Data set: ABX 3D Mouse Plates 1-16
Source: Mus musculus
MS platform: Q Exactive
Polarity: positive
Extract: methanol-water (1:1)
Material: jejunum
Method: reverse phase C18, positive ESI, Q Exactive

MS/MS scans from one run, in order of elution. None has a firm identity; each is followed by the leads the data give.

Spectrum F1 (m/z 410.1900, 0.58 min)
strong (>30%): 70.066 [C4H8N+] 72.081 [C4H10N+] 84.044 [C4H6NO+] 84.081 [C5H10N+] 86.097 [C5H12N+] 102.055 [C4H8NO2+] 120.081 [C8H10N+] 129.102 [C6H13N2O+] 136.076 [C8H10NO+] 188.071 [C11H10NO2+] 201.124 [C9H17N2O3+]
medium (5-30%): 165.055 [C9H9O3+] 182.081 [C9H12NO3+] 229.119 [C10H17N2O4+]
-> Tentatively Ile-Asp-Tyr, CCC(C)C(N)C(=O)NC(CC(=O)O)C(=O)NC(Cc1ccc(O)cc1)C(=O)O or a related isomer (C19H27N3O7, [M+H]+). Estimated probability 0.52.
Chance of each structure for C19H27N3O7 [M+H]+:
Ile-Asp-Tyr, CCC(C)C(N)C(=O)NC(CC(=O)O)C(=O)NC(Cc1ccc(O)cc1)C(=O)O: 0.19
Leu-Asp-Tyr, CC(C)CC(N)C(=O)NC(CC(=O)O)C(=O)NC(Cc1ccc(O)cc1)C(=O)O: 0.08
something else: 0.73

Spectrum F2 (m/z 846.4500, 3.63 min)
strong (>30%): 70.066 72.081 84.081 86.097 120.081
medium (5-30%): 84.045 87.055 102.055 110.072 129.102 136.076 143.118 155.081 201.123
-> Low-mass fragments fit 143.118 C7H15N2O+, 136.076 C8H10NO+, 129.102 C6H13N2O+, 120.081 C8H10N+, 102.055 C4H8NO2+, 87.055 C3H7N2O+, 86.097 C5H12N+, 84.081 C5H10N+, 84.045 C4H6NO+, 72.081 C4H10N+, 70.066 C4H8N+.

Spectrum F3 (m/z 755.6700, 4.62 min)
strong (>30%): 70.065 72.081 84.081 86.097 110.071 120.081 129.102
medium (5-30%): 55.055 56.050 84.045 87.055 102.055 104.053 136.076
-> Low-mass fragments fit 136.076 C8H10NO+, 129.102 C6H13N2O+, 120.081 C8H10N+, 110.071 C5H8N3+, 102.055 C4H8NO2+, 87.055 C3H7N2O+, 86.097 C5H12N+, 84.081 C5H10N+, 84.045 C4H6NO+, 72.081 C4H10N+, 70.065 C4H8N+, 56.050 C3H6N+, 55.055 C4H7+.

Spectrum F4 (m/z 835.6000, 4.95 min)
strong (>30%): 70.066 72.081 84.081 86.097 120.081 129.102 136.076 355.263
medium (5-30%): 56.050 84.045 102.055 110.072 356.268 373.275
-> Low-mass fragments fit 136.076 C8H10NO+, 129.102 C6H13N2O+, 120.081 C8H10N+, 110.072 C5H8N3+, 102.055 C4H8NO2+, 86.097 C5H12N+, 84.081 C5H10N+, 84.045 C4H6NO+, 72.081 C4H10N+, 70.066 C4H8N+, 56.050 C3H6N+.

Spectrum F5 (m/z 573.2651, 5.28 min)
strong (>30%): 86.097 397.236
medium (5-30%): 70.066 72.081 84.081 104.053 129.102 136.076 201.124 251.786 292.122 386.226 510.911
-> Low-mass fragments fit 136.076 C8H10NO+, 86.097 C5H12N+, 84.081 C5H10N+, 72.081 C4H10N+, 70.066 C4H8N+. Ranked ion formulas (unconfirmed): C26H41N2O12+, score 0.26.
